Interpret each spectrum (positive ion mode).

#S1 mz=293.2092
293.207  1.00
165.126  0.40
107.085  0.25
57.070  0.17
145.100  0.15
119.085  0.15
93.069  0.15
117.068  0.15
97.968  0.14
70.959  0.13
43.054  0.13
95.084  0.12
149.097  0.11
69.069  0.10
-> By mass alone: 119.085 C9H11+, 107.085 C8H11+, 93.069 C7H9+, 69.069 C5H9+, 57.070 C4H9+, 43.054 C3H7+. Formula: undetermined. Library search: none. Elutes at 45.9 min.

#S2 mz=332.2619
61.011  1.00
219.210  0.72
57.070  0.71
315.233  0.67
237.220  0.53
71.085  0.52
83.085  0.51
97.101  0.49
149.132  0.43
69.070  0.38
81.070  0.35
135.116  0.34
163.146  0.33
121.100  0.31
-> Ranked ion formulas (unconfirmed): C18H38NO2S+ 0.52. If right, neutral C18H37NO2S, [M+H]+. Assuming C18H38NO2S+: fragment formulas: 315.233 C18H35O2S+, 237.220 C16H29O+, 219.210 C16H27+, 149.132 C11H17+, 135.116 C10H15+, 121.100 C9H13+, 97.101 C7H13+, 83.085 C6H11+, 81.070 C6H9+, 71.085 C5H11+, 69.070 C5H9+, 61.011 C2H5S+, 57.070 C4H9+. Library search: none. Elutes at 45.9 min.

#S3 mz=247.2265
45.034  1.00 [C2H5O+]
57.070  0.50 [C4H9+]
43.055  0.40 [C3H7+]
89.059  0.20
85.101  0.15 [C6H13+]
71.086  0.12 [C5H11+]
145.100  0.04
69.069  0.03
63.044  0.03
-> Likely 2-(2-decoxyethoxy)ethanol, CCCCCCCCCCOCCOCCO or a close isomer (C14H30O3, [M+H]+). Class: Organooxygen compounds. (p = 0.73). Elutes at 45.9 min.
Structure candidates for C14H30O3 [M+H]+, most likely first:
  2-(2-decoxyethoxy)ethanol, CCCCCCCCCCOCCOCCO: 0.73
  not listed: 0.27

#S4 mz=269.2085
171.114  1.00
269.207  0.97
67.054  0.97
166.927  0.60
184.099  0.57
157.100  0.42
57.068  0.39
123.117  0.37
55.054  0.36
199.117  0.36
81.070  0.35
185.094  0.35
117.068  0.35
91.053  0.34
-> The ion is C14H30NaO3+. Another ion of the same compound would help confirm this. Elutes at 46.0 min.

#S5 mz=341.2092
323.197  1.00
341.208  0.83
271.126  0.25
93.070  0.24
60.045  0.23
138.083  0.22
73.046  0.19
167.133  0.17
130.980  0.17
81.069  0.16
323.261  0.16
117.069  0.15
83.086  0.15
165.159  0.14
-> Best ion formula, uncertain: C20H30NaO3+. Elutes at 46.0 min.

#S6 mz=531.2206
355.187  1.00 [C20H28NaO4+]
531.219  0.76 [C26H36NaO10+ (precursor)]
309.180  0.10
356.190  0.09
-> Likely formula C26H36O10 ([M+Na]+, ion C26H36NaO10+). (p = 0.89). Elutes at 46.0 min.

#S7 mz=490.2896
431.216  1.00 [C19H37NaO7P+]
146.982  0.70 [C2H5NaO4P+]
490.289  0.63 [C22H46NNaO7P+ (precursor)]
285.242  0.34 [C17H33O3+]
86.096  0.24 [C5H12N+]
432.219  0.07
-> A weak lead: LPC 14:0, C22H46NO7P, [M+Na]+. (p = 0.67). Elutes at 46.2 min.

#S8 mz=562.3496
562.346  1.00 [C26H54NNaO8P+ (precursor)]
104.107  0.98 [C5H14NO+]
503.273  0.62 [C23H45NaO8P+]
184.072  0.10
504.276  0.07
544.336  0.07 [C26H52NNaO7P+]
307.023  0.06
146.982  0.04
379.279  0.03
86.096  0.03
-> A weak lead: LPC 18:0;O, C26H54NO8P, [M+Na]+. (p = 0.86). Elutes at 46.3 min.

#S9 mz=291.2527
45.034  1.00 [C2H5O+]
89.060  0.39
57.070  0.35 [C4H9+]
71.085  0.18 [C5H11+]
85.102  0.17 [C6H13+]
43.055  0.09 [C3H7+]
83.086  0.04
219.171  0.03
85.064  0.03
-> [M+H]+ of C16H34O4; a weak lead is 2-[2-(2-decoxyethoxy)ethoxy]ethanol, CCCCCCCCCCOCCOCCOCCO or something close to it. (p = 0.53). Elutes at 46.4 min.
Structure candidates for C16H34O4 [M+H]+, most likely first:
  2-[2-(2-decoxyethoxy)ethoxy]ethanol, CCCCCCCCCCOCCOCCOCCO: 0.53
  not listed: 0.47

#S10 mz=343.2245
343.223  1.00 [C20H32NaO3+ (precursor)]
325.212  0.35 [C20H30NaO2+]
109.101  0.19 [C8H13+]
55.055  0.12 [C4H7+]
52.999  0.12 [CH2NaO+]
93.070  0.10 [C7H9+]
93.000  0.09
107.085  0.08 [C8H11+]
161.096  0.07 [C11H13O+]
169.097  0.07
143.082  0.07
111.082  0.06
161.131  0.06
71.049  0.06 [C4H7O+]
-> Best ion formula, uncertain: C20H32NaO3+. (p = 0.88). Elutes at 46.5 min.

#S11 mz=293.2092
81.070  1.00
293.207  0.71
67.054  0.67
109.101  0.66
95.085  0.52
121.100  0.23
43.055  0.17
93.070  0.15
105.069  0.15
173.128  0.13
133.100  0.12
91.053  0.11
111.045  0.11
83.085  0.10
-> By mass alone: 121.100 C9H13+, 109.101 C8H13+, 105.069 C8H9+, 95.085 C7H11+, 93.070 C7H9+, 81.070 C6H9+, 67.054 C5H7+, 43.055 C3H7+. Formula: undetermined. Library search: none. Elutes at 46.5 min.

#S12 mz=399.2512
45.034  1.00 [C2H5O+]
57.070  0.36 [C4H9+ from *CCCC]
199.072  0.33 [C6H16O5P+]
101.096  0.20 [C6H13O+ from *CCOCCCC]
55.055  0.14 [C4H7+]
83.086  0.13 [C6H11+]
299.161  0.07 [C12H28O6P+ from *OP(=O)(OCCOCCCC)OCCOCCCC]
143.010  0.06 [C2H8O5P+]
98.984  0.04 [H4O4P+]
59.049  0.04
-> [M+H]+ of C18H39O7P, probably Tri(butoxyethyl)phosphate, CCCCOCCOP(=O)(OCCOCCCC)OCCOCCCC. Class: Organic phosphoric acids and derivatives. (p = 0.86). Elutes at 46.6 min.
Structure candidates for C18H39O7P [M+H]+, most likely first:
  Tri(butoxyethyl)phosphate, CCCCOCCOP(=O)(OCCOCCCC)OCCOCCCC: 0.86
  tris[2-(2-methylpropoxy)ethyl] phosphate, CC(C)COCCOP(=O)(OCCOCC(C)C)OCCOCC(C)C: 0.05
  not listed: 0.09

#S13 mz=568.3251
423.236  1.00 [C23H35O7+]
184.072  0.82 [C5H15NO4P+]
104.107  0.74 [C5H14NO+]
59.073  0.31
368.184  0.14 [C15H31NO7P+]
312.119  0.13 [C11H23NO7P+]
424.240  0.13
86.095  0.11
299.111  0.11 [C14H19O7+]
405.222  0.09 [C16H38O9P+]
60.081  0.07 [C3H10N+]
299.131  0.06
87.043  0.06 [C4H7O2+]
480.268  0.05
-> A weak lead: PC 18:1;O2, C26H50NO10P, [M+H]+. (p = 0.57). Elutes at 46.7 min.

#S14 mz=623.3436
255.210  1.00 [C19H27+]
449.252  0.83 [C25H37O7+]
273.220  0.64 [C19H29O+]
429.298  0.29 [C27H41O4+]
447.309  0.28 [C27H43O5+]
623.341  0.26 [C33H51O11+ (precursor)]
411.288  0.18 [C27H39O3+]
450.255  0.07
431.241  0.06 [C25H35O6+]
256.213  0.06
285.256  0.05 [C21H33+]
157.085  0.04
274.223  0.04
577.333  0.04
-> Likely formula C33H50O11 ([M+H]+, ion C33H51O11+). Class: Steroids and steroid derivatives. (p = 0.89). Elutes at 46.8 min.
Structure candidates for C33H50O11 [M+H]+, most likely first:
  CC1C2C(CC3C4CCC5CC(OC6OC(C(=O)O)C(O)C(O)C6O)CCC5(C)C4CCC32C)OC12CCC(C(=O)O)CO2 (in silico): 0.12
  not listed: 0.88

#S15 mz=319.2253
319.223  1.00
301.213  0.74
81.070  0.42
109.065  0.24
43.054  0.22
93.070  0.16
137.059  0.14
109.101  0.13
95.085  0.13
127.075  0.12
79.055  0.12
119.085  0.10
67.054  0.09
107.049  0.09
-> By mass alone: 127.075 C7H11O2+, 119.085 C9H11+, 109.101 C8H13+, 109.065 C7H9O+, 95.085 C7H11+, 93.070 C7H9+, 81.070 C6H9+, 67.054 C5H7+, 43.054 C3H7+. Ranked ion formulas (unconfirmed): C18H32NaO3+ 0.17. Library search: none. Elutes at 46.9 min.

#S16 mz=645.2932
581.238  1.00 [C33H33N4O6+]
494.225  0.54
613.265  0.30 [C34H37N4O7+]
462.200  0.28 [C26H28N3O5+]
295.105  0.27 [C14H17NO6+•]
582.240  0.11
614.266  0.08
104.108  0.07
495.227  0.05
469.291  0.05
315.131  0.04
401.178  0.04
599.245  0.04
537.250  0.04
-> Best ion formula, uncertain: C35H41N4O8+. Class: Tetrapyrroles and derivatives. (p = 0.62). Elutes at 47.1 min.

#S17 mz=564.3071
505.232  1.00 [C25H39NaO7P+]
564.305  0.70 [C28H48NNaO7P+ (precursor)]
146.981  0.34 [C2H5NaO4P+]
86.097  0.19 [C5H12N+]
381.238  0.16
506.234  0.09
359.257  0.05 [C23H35O3+]
-> A weak lead: LPC 20:5, C28H48NO7P, [M+Na]+. (p = 0.56). Elutes at 47.4 min.

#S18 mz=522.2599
479.216  1.00 [C23H37NaO7P+]
164.008  0.66 [C2H8NNaO4P+]
522.257  0.60 [C25H42NNaO7P+ (precursor)]
381.239  0.30 [C23H34NaO3+]
120.966  0.29
359.256  0.19
480.220  0.09
145.997  0.06 [C2H6NNaO3P+]
-> Likely the lipid LPE 20:5 (C25H42NO7P, [M+Na]+). (p = 0.79). Elutes at 47.5 min.

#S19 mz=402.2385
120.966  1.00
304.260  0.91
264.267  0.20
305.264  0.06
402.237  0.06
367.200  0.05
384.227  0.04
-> The ion is C18H38NNaO5P+. Elutes at 47.9 min.

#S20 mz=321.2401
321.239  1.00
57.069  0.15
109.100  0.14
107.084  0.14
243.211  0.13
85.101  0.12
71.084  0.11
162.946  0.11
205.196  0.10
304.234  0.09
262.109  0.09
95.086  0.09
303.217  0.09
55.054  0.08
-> By mass alone: 109.100 C8H13+, 95.086 C7H11+, 85.101 C6H13+, 57.069 C4H9+, 55.054 C4H7+. Formula: undetermined. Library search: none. Elutes at 48.0 min.

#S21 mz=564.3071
104.107  1.00 [C5H14NO+]
505.232  0.79 [C25H39NaO7P+]
564.306  0.49 [C28H48NNaO7P+ (precursor)]
86.096  0.10 [C5H12N+]
506.236  0.06
146.981  0.04 [C2H5NaO4P+]
-> A weak lead: LPC 20:5, C28H48NO7P, [M+Na]+. (p = 0.50). Elutes at 48.1 min.

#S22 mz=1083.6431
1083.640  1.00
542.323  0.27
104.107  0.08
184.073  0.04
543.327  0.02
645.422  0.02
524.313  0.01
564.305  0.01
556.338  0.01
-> Best ion formula, uncertain: C56H97N2O14P2+. Elutes at 48.1 min.

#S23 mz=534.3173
475.243  1.00 [C21H41NaO8P+]
104.107  0.99 [C5H14NO+]
534.316  0.73 [C24H50NNaO8P+ (precursor)]
86.097  0.11 [C5H12N+]
476.245  0.07
-> A weak lead: LPC 16:0;O, C24H50NO8P, [M+Na]+. (p = 0.96). Elutes at 48.2 min.

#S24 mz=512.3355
104.107  1.00 [C5H14NO+]
512.335  0.91 [C24H51NO8P+ (precursor)]
184.073  0.52 [C5H15NO4P+]
494.323  0.10 [C24H49NO7P+]
86.097  0.05 [C5H12N+]
-> A weak lead: LPC 16:0;O, C24H50NO8P, [M+H]+. (p = 0.99). Elutes at 48.2 min.

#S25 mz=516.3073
104.107  1.00 [C5H14NO+]
457.232  0.86 [C21H39NaO7P+]
516.305  0.52 [C24H48NNaO7P+ (precursor)]
86.097  0.10 [C5H12N+]
458.234  0.06
146.981  0.05 [C2H5NaO4P+]
-> Best ion formula, uncertain: C24H48NNaO7P+. Another ion of the same compound would help confirm this. (p = 0.71). Elutes at 48.3 min.

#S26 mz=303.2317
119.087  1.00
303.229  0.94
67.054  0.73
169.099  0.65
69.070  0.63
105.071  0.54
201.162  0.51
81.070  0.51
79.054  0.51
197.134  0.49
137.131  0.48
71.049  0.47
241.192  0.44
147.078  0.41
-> By mass alone: 137.131 C10H17+, 81.070 C6H9+, 79.054 C6H7+, 69.070 C5H9+, 67.054 C5H7+. Formula: undetermined. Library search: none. Elutes at 48.4 min.

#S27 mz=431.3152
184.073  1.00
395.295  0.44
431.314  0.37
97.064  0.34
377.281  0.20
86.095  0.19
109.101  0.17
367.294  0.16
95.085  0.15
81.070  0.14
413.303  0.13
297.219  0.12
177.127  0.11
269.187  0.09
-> Mass differences fit H2O to 413.303. By mass alone: 109.101 C8H13+, 95.085 C7H11+, 81.070 C6H9+. Formula: undetermined. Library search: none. Elutes at 48.5 min.

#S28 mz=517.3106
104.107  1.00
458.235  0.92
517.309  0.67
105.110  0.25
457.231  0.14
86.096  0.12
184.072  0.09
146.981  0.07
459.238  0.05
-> Mass differences fit C3H9N to 458.235. By mass alone: 104.107 C5H14NO+, 86.096 C5H12N+. Ranked ion formulas (unconfirmed): C25H45N2O9+ 0.10. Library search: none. Elutes at 48.6 min.

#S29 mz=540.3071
104.107  1.00 [C5H14NO+]
481.231  0.73 [C23H39NaO7P+]
540.304  0.52 [C26H48NNaO7P+ (precursor)]
86.096  0.13 [C5H12N+]
482.238  0.06
146.981  0.05 [C2H5NaO4P+]
184.073  0.04
-> Likely formula C26H48NO7P ([M+Na]+, ion C26H48NNaO7P+). Class: Glycerophospholipids. (p = 0.99). Elutes at 48.6 min.

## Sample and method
Organism or sample type: Homo sapiens
Mass spectrometer: 6545 Q-TOF LC/MS
Study: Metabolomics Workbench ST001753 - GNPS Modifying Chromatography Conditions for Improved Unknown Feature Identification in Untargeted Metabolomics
Keywords: GNPS
Accession: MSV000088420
